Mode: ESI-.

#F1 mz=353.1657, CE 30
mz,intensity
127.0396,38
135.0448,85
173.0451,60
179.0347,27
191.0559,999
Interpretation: Formula candidates: C15H29O7S- (100% of fragment height). The spectrum may be mixed. It comes off at 195 s.

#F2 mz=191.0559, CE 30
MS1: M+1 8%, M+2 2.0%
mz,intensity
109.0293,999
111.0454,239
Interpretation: Best ion formula, uncertain: C7H11O6-. Estimated probability 0.73. It comes off at 197 s.
Candidates, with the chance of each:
- Quinic acid, O=C(O)C1(O)CC(O)C(O)C(O)C1 as [M-H]- 0.07
- 2-epi-5-epi-valiolone, O=C1CC(O)(CO)C(O)C(O)C1O as [M-H]- 0.05
- 2,3,4,5-tetrahydroxycyclohexane-1-carboxylic acid, O=C(O)C1CC(O)C(O)C(O)C1O as [M-H]- 0.04
- Conduritol, OC1C=CC(O)C(O)C1O as [M+HCOO]- 0.03
- not listed 0.81
Fragment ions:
- 111.0454: C6H7O2- loss of CH4O4
- 109.0293: C6H5O2- loss of CH6O4

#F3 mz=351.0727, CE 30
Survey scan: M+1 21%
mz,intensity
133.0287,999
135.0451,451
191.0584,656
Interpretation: [M-H]- of C16H16O9; a weak lead is Chlorogenoquinone (Not validated), O=C(C=CC1=CC(=O)C(=O)C=C1)OC1CC(O)(C(=O)O)CC(O)C1O or something close to it. Likely class: Organooxygen compounds. Estimated probability 0.60. It comes off at 198 s.
Candidates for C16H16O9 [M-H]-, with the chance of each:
- Chlorogenoquinone (Not validated), O=C(C=CC1=CC(=O)C(=O)C=C1)OC1CC(O)(C(=O)O)CC(O)C1O 0.18
- not listed 0.82
Fragment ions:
- 135.0451: C8H7O2-
- 133.0287: C8H5O2-

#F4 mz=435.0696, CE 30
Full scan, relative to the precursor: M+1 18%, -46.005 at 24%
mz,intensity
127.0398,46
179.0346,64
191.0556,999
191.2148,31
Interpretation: Best ion formula, uncertain: C17H20ClO11-. Another ion of the same compound would help confirm this. Estimated probability 0.63. It comes off at 200 s.
Fragment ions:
- 191.0556: C7H11O6-
- 179.0346: C9H7O4-
- 127.0398: C6H7O3-

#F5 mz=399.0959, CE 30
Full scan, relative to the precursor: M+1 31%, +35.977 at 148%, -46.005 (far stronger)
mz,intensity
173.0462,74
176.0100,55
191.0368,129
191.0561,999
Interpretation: Best ion formula, uncertain: C17H19O11-. Estimated probability 0.75. It comes off at 201 s.
Fragment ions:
- 191.0561: C7H11O6-
- 173.0462: C7H9O5-

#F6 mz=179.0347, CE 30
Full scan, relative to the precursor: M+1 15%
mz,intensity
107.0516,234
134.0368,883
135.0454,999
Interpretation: Ion formula C9H7O4-; adduct and structure open. Possibly formed in the source. Estimated probability 0.91. It comes off at 202 s.
Fragment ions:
- 135.0454: C8H7O2- loss of CO2
- 134.0368: C8H6O2-•

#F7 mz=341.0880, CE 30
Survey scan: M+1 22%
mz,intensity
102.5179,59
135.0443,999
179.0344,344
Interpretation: [M-H]- of C15H18O9; probably Caffeic acid hexoside, O=C(C=Cc1ccc(O)c(O)c1)OC1OC(CO)C(O)C(O)C1O or a near isomer. Estimated probability 0.81. It comes off at 202 s.
Candidates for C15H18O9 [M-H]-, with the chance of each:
- Caffeic acid hexoside, O=C(C=Cc1ccc(O)c(O)c1)OC1OC(CO)C(O)C(O)C1O 0.13
- O=C(C=Cc1ccc(O)c(O)c1)OC1C(O)C(O)C(O)C(O)C1O 0.05
- O=CC(OC(=O)C=Cc1ccc(O)c(O)c1)C(O)C(O)C(O)CO 0.05
- Glucocaffeic acid, O=C(O)C=Cc1ccc(OC2OC(CO)C(O)C(O)C2O)c(O)c1 0.04
- Caffeic acid 3-glucoside, O=C(O)C=Cc1ccc(O)c(OC2OC(CO)C(O)C(O)C2O)c1 0.03
- not listed 0.70
Fragment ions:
- 179.0344: C9H7O4-
- 135.0443: C8H7O2-

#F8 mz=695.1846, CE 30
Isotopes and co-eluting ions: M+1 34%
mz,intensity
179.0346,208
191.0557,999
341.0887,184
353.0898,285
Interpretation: Likely formula C31H36O18 ([M-H]-, ion C31H35O18-). Estimated probability 0.78. It comes off at 203 s.
Fragment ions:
- 341.0887: C15H17O9-
- 191.0557: C7H11O6-
- 179.0346: C9H7O4-

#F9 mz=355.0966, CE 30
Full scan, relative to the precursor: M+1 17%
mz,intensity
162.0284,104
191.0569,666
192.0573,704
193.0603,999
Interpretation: Best ion formula, uncertain: C16H17O9-. What was isolated is the M+2 isotope of that ion. Estimated probability 0.72. It comes off at 204 s.

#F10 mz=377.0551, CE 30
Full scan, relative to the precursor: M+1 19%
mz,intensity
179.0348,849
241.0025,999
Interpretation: Likely formula C14H18O10S ([M-H]-, ion C14H17O10S-). A better scan would help confirm this. Estimated probability 0.91. It comes off at 204 s.
Candidates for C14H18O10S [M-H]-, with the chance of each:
- CC(=O)c1ccc(OC2OC(CO)C(O)C(OS(=O)(=O)O)C2O)cc1 (in silico) 0.04
- CC(=O)c1ccc(OC2OC(COS(=O)(=O)O)C(O)C(O)C2O)cc1 (in silico) 0.03
- CC(=O)c1ccc(OC2OC(CO)C(O)C(O)C2OS(=O)(=O)O)cc1 (in silico) 0.03
- not listed 0.90
Fragment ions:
- 241.0025: C6H9O8S-
- 179.0348: C9H7O4-

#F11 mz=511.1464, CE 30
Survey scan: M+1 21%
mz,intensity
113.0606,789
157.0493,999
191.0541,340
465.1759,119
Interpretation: Ion formula C23H27O13-; adduct and structure open. A better scan would help confirm this. It comes off at 204 s.

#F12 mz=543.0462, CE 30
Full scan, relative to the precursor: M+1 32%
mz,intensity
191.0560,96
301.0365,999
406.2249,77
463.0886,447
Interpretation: Likely formula C21H20O15S ([M-H]-, ion C21H19O15S-). Likely class: Flavonoids. Estimated probability 0.85. It comes off at 206 s.
Candidates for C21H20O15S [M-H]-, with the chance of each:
- quercetin 3-glucoside-3'-sulfate, O=c1c(OC2OC(CO)C(O)C(O)C2O)c(-c2ccc(O)c(OS(=O)(=O)O)c2)oc2cc(O)cc(O)c12 0.35
- O=c1c(OC2OC(C(O)CO)C(O)C2O)c(-c2ccc(O)c(O)c2)oc2cc(OS(=O)(=O)O)cc(O)c12 0.05
- O=c1c(OC2OC(C(O)CO)C(O)C2O)c(-c2ccc(OS(=O)(=O)O)c(O)c2)oc2cc(O)cc(O)c12 0.05
- not listed 0.55
Fragment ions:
- 463.0886: C21H19O12- loss of SO3
- 301.0365: C15H9O7-
- 191.0560: C7H11O6-

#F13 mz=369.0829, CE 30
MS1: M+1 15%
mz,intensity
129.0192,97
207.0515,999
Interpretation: Likely formula C16H18O10 ([M-H]-, ion C16H17O10-). Estimated probability 1.00. It comes off at 206 s.
Candidates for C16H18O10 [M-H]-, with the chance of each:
- O=C(C=Cc1ccc(O)c(O)c1)OC1CC(O)(C(=O)O)C(O)C(O)C1O 0.12
- O=C(C=Cc1ccc(O)c(O)c1)OC1C(O)C(O)CC(O)(C(=O)O)C1O (in silico) 0.06
- not listed 0.82
Fragment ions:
- 207.0515: C7H11O7-
- 129.0192: C5H5O4-

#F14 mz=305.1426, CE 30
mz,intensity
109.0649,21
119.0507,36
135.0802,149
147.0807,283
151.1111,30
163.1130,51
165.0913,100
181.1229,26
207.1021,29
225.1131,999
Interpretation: Fragments with one fitting formula: 163.1130 C11H15O-. Formula candidates: C14H25O5S- (81% of fragment height). The spectrum may be mixed. It comes off at 208 s.

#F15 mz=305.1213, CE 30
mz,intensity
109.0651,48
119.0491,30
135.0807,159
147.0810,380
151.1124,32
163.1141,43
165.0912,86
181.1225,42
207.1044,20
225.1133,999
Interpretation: Reads as multiply charged ion. Another ion of the same compound would help confirm this. Estimated probability 0.90. The spectrum may be mixed. It comes off at 208 s.

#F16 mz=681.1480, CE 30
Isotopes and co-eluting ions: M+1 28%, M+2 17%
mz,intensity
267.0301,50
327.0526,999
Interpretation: Best ion formula, uncertain: C33H29O16-. A better scan would help confirm this. It comes off at 210 s.

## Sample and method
Species: Ipomoea batatas
Mass spectrometer: Shimadzu LCMS-9030
Strain: Atacama
Extract: 80% methanol
Material: leaves
Method: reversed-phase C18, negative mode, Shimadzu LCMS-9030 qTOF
Sample metadata: chromatography: Reversed phase; Shim pack Velox C18 (100 x 2.1 mm, 2.7 um)
Study: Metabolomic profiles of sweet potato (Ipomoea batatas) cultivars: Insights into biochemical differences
